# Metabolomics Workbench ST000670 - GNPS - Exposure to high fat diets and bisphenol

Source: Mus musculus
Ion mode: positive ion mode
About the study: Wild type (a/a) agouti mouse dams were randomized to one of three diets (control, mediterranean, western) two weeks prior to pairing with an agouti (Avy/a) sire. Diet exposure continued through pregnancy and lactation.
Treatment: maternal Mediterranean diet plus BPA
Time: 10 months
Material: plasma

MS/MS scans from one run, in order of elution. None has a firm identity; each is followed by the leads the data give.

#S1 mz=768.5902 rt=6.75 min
strong (>30%): 768.5888 [precursor]
medium (5-30%): 184.0737 [C5H15NO4P+] 760.5851
weak (<5%): 627.5321 766.1288
Identity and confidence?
Probably PC O-36:4, C44H82NO7P, as [M+H]+.

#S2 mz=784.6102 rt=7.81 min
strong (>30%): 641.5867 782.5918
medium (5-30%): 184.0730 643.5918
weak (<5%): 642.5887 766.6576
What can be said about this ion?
Ion formula probably C45H85NO7P+. The selected precursor is its M+2 isotope peak.

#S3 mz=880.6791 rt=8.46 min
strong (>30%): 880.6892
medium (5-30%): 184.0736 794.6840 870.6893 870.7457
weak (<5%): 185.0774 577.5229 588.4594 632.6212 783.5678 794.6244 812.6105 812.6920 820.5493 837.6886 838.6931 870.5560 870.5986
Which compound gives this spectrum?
Ion formula probably C51H95NO8P+.
